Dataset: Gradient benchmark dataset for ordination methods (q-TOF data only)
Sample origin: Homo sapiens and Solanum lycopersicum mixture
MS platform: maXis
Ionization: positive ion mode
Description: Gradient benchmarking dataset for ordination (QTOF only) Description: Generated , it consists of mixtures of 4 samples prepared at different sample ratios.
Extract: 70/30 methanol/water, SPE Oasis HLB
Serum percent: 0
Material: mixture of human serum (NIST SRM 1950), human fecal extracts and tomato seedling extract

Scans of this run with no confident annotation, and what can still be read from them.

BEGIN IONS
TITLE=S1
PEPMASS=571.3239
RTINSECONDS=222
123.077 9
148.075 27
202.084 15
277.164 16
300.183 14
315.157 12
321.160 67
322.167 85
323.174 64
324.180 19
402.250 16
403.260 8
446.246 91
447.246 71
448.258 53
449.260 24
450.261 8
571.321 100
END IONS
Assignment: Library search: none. No formula scored well.

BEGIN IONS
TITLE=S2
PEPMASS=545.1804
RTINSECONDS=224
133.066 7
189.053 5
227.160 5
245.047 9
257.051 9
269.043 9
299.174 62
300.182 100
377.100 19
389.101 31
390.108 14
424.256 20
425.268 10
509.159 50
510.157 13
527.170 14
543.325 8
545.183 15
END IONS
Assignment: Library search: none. Tentative formulas, best first: C23H33N2O11S+ (score 0.17, explains 79%).

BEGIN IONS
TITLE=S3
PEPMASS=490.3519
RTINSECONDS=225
121.065 7 C8H9O+
147.118 5 C11H15+
161.098 6 C11H13O+
161.133 25 C12H17+
178.123 7 C11H16NO+
255.211 24 C19H27+
256.215 5
273.222 65 C19H29O+
274.225 14
383.294 31 C26H39O2+
384.298 9
412.320 34
413.323 9
430.331 100
431.334 26
472.341 15
473.343 5
490.352 36 C29H48NO5+ precursor
END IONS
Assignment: The ion is C29H48NO5+. (p = 1.00)

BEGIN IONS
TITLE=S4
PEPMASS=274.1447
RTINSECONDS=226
105.071 14 C8H9+
112.074 10
115.054 32 C9H7+
122.098 6 C8H12N+
123.044 34 C7H7O2+
133.065 18 C9H9O+
143.051 21
147.045 37 C9H7O2+
151.100 24 C9H13NO+•
152.108 13 C9H14NO+
160.057 7
161.058 33
171.045 25 C11H7O2+
189.054 100
190.059 19
232.108 5
255.205 6
274.144 14 C16H20NO3+ precursor
END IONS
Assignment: The ion is C16H20NO3+. (p = 1.00)

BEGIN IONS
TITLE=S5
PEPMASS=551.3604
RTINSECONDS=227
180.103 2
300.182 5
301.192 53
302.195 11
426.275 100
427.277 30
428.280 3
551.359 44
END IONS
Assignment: Ion formula probably C32H47N4O4+.

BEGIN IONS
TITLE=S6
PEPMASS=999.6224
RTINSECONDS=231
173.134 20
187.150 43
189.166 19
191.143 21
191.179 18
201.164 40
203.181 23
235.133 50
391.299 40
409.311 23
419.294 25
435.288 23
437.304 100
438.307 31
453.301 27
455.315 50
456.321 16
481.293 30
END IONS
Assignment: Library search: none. No formula scored well. Small ions: 173.134 C13H17+.

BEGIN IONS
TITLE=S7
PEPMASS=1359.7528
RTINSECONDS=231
187.149 19 C14H19+
201.165 25 C15H21+
203.180 27 C15H23+
235.134 30 C14H19O3+
391.300 27 C28H39O+
409.307 16
419.294 18
435.288 22
437.305 100 C29H41O3+
438.308 28
439.318 13
453.299 34
455.315 57 C29H43O4+
456.319 18
465.300 15 C30H41O4+
471.310 13
481.294 24 C37H37+
483.308 12 C37H39+
END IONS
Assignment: [M+H]+ of C72H110O24; probably Coreanoside F1, CC1CCC2(C(=O)OC3OC(CO)C(O)C(O)C3O)CCC3(C)C(=CCC4C5(C)CC(O)C(O)C(C)(C(=O)OC6C(O)CC7(C)C(CCC8(C)C7CC=C7C9C(C(=O)OC%10OC(CO)C(O)C(O)C%10O)(CCC(C)C9(C)O)CCC78C)C6(CO)C(=O)O)C5CCC43C)C2C1(C)O or a near isomer. (p = 0.84).
Structure candidates for C72H110O24 [M+H]+, most likely first: 26% Coreanoside F1, CC1CCC2(C(=O)OC3OC(CO)C(O)C(O)C3O)CCC3(C)C(=CCC4C5(C)CC(O)C(O)C(C)(C(=O)OC6C(O)CC7(C)C(CCC8(C)C7CC=C7C9C(C(=O)OC%10OC(CO)C(O)C(O)C%10O)(CCC(C)C9(C)O)CCC78C)C6(CO)C(=O)O)C5CCC43C)C2C1(C)O; 7% CC1(C)CCC2(C(=O)OC3OC(CO)C(O)C(O)C3O)CCC3(C)C(=CCC4C5(C)CC(O)C(O)C(C)(C(=O)OC6C(O)CC7(C)C(CCC8(C)C7CC=C7C9C(O)C(C)(C)CCC9(C(=O)OC9OC(CO)C(O)C(O)C9O)CCC78C)C6(CO)C(=O)O)C5CCC43C)C2C1O; 67% none of these

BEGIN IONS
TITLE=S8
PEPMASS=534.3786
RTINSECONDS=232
121.065 10 C8H9O+
161.135 10
165.090 13
255.210 14
281.224 10
299.238 49 C21H31O+
300.241 17
317.245 28
427.320 23
428.324 10
456.347 28
457.355 10 C26H49O6+ (loss of C5H3N)
474.358 100 C29H48NO4+ (loss of C2H4O2)
475.361 28
476.377 9 C29H50NO4+ (loss of C2H2O2)
516.370 12 C31H50NO5+ (loss of H2O)
517.367 9
534.377 41 C31H52NO6+ precursor
END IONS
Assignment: The ion is C31H52NO6+. A better scan would help confirm this. (p = 0.95)

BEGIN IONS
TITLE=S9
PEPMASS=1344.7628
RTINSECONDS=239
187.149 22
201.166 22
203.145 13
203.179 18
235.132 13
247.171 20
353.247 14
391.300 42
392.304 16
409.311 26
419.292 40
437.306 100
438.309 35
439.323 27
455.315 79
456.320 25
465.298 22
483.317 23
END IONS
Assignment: Likely formula C72H110O23 ([M+H]+, ion C72H111O23+). What was isolated is the M+1 isotope of that ion. (p = 0.73)

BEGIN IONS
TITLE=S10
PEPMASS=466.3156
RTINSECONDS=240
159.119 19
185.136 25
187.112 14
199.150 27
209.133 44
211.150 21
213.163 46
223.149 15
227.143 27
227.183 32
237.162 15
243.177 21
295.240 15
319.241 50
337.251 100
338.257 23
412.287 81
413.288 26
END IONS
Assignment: The ion is C26H44NO6+. A better scan would help confirm this.

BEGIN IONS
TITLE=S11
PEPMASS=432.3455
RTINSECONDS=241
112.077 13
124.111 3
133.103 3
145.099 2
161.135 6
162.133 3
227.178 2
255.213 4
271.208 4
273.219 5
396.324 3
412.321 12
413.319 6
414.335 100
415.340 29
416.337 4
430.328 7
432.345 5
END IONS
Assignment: The ion is C27H46NO3+. A better scan would help confirm this.

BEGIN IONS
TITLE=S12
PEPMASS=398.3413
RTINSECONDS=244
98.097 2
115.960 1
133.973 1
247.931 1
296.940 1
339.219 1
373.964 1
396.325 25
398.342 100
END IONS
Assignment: The ion is C27H44NO+. A better scan would help confirm this.

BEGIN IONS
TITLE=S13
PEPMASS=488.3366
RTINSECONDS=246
121.065 11 C8H9O+
147.120 6
161.098 15 C11H13O+
161.133 36 C12H17+
162.134 9
179.108 6 C11H15O2+
253.195 11 C19H25+
271.206 99 C19H27O+
272.210 17
381.281 38 C26H37O2+
382.284 14
399.299 7
410.306 44 C27H40NO2+ (loss of C2H6O3)
411.312 15
428.315 100
429.322 29
470.329 15 C29H44NO4+ (loss of H2O)
488.337 44 C29H46NO5+ precursor
END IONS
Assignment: Likely formula C29H45NO5 ([M+H]+, ion C29H46NO5+). (p = 0.95)

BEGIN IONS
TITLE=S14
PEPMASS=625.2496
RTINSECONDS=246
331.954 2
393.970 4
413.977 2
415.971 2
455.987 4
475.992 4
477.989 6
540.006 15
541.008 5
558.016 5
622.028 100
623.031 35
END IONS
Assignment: Ion formula probably C36H37N2O8+. Much of the strong signal is not assigned to this ion.

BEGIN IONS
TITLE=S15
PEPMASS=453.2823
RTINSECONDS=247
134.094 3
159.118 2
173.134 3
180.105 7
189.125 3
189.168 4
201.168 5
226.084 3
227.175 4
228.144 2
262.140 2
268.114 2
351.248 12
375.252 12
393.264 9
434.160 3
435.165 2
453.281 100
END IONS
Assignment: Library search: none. No formula scored well. Precursor loses C2H4O2 to 393.264. Small ions: 173.134 C13H17+, 159.118 C12H15+.

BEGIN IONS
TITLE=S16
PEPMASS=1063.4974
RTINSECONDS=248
115.040 2
127.041 2
145.051 9 C6H9O4+
163.061 13 C6H11O5+
259.085 3
295.101 10
295.206 3
325.112 8
331.228 15 C21H31O3+
332.229 2
409.273 4
427.285 10 C27H39O4+
428.287 3
445.294 100 C34H37+
446.297 26
447.300 4
607.348 12 C33H51O10+
608.356 3
END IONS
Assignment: Likely formula C50H78O24 ([M+H]+, ion C50H79O24+). Class: Steroids and steroid derivatives. (p = 0.97).
Structure candidates for C50H78O24 [M+H]+, most likely first: 30% CC1CCC2(OC1)OC1CC3C4CCC5CC(OC6OC(CO)C(OC7OC(CO)C(O)C(OC8OCC(O)C(O)C8O)C7OC7OC(CO)C(O)C(O)C7O)C(O)C6O)C(O)CC5(C)C4=CC(=O)C3(C)C1C2C; 70% none of these

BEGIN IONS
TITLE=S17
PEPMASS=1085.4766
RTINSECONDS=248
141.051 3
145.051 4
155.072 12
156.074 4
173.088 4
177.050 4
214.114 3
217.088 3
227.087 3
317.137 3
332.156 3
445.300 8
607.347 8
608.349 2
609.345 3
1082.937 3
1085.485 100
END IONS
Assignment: The ion is C50H78NaO24+. This ion alone may not settle the call.

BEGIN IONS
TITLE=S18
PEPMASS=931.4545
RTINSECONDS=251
130.069 7
155.072 9 C8H11O3+
163.060 6
237.126 6
277.195 6 C21H25+
295.197 5
313.213 7
331.230 29 C21H31O3+
409.280 17 C20H41O8+
427.285 26 C27H39O4+
428.277 7
445.226 7 C25H33O7+
445.296 100 C27H41O5+
446.302 43
447.303 6
478.163 5
493.272 5
802.779 5
END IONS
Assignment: [M+H]+ of C45H70O20; a weak lead is CC1CCC2(OC1)OC1CC3C4CCC5CC(OC6OC(CO)C(OC7OC(CO)C(O)C(O)C7OC7OC(CO)C(O)C(O)C7O)C(O)C6O)C(O)CC5(C)C4=CC(=O)C3(C)C1C2C or something close to it. (p = 0.59).
Structure candidates for C45H70O20 [M+H]+, most likely first: 59% CC1CCC2(OC1)OC1CC3C4CCC5CC(OC6OC(CO)C(OC7OC(CO)C(O)C(O)C7OC7OC(CO)C(O)C(O)C7O)C(O)C6O)C(O)CC5(C)C4=CC(=O)C3(C)C1C2C; 41% none of these

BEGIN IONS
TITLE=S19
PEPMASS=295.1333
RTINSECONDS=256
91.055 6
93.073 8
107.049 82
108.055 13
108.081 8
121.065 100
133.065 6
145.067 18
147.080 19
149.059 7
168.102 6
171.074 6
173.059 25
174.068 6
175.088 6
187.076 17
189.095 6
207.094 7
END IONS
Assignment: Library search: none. No formula scored well. Small ions: 108.081 C7H10N+, 91.055 C7H7+.

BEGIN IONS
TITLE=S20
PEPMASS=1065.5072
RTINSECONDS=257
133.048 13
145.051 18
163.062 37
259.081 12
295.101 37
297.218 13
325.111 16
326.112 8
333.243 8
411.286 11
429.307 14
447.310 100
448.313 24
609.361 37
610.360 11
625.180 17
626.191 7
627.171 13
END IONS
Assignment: Ion formula probably C50H81O24+. A better scan would help confirm this.

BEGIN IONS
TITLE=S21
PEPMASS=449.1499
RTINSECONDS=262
143.090 9
145.103 7
169.103 10 C13H13+
197.138 9
225.166 10 C17H21+
239.174 9
251.172 8
258.030 13
260.030 11
271.201 14
286.028 100 C15H9ClNO3+
287.030 20
288.020 25 C15H9ClO4+•
305.207 8
318.057 21 C19H11ClN2O+•
346.086 9 C18H17ClNO4+
347.216 8
397.302 12
END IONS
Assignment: Likely formula C22H25ClN2O6 ([M+H]+, ion C22H26ClN2O6+). A better scan would help confirm this. (p = 0.84).
Structure candidates for C22H25ClN2O6 [M+H]+, most likely first: 18% CCOC(=O)c1c(COCCNC(C)=O)nc(C)c(C(=O)OC)c1-c1ccccc1Cl (in silico); 82% none of these

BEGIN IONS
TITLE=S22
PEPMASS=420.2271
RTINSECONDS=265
119.051 19 C8H7O+
130.067 24 C9H8N+
138.092 4 C8H12NO+
166.087 24 C9H12NO2+
167.097 4
180.104 13
185.111 5
199.123 5
224.135 4
235.127 5
236.122 5
249.139 4 C17H17N2+
255.152 15 C16H19N2O+
277.141 9
280.118 4
295.144 100 C18H19N2O2+
296.148 15
297.161 5 C18H21N2O2+
END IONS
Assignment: Ion formula probably C25H30N3O3+. (p = 0.61)

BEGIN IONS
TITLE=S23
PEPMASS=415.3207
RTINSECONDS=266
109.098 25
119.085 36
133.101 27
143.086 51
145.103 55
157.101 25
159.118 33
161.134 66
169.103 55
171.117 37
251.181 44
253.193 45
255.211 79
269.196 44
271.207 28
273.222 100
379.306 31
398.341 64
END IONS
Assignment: The ion is C27H43O3+.

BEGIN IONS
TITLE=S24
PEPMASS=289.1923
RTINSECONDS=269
199.088 64
213.103 66
214.109 15
215.117 15
227.121 17
228.127 82 C14H16N2O+•
229.130 16
231.147 24
241.135 11 C15H17N2O+ (loss of C2H8O)
243.149 100 C15H19N2O+ (loss of C2H6O)
244.146 16 C16H20O2+•
245.133 14
257.166 47 C16H21N2O+ (loss of CH4O)
258.173 96 C16H22N2O+•
259.146 41 C15H19N2O2+ (loss of C2H6)
259.182 20 C16H23N2O+ (loss of CH2O)
260.145 16
289.190 12 C17H25N2O2+ precursor
END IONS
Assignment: Ion formula probably C17H25N2O2+. A better scan would help confirm this. (p = 0.72)

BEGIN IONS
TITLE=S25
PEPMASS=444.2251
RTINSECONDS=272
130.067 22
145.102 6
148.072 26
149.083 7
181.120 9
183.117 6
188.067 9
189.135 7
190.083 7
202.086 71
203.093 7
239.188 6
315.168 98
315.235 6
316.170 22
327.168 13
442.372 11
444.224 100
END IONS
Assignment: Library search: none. No formula scored well. Small ions: 145.102 C11H13+, 130.067 C9H8N+. Possible markers: 130.067 (indole methylene).
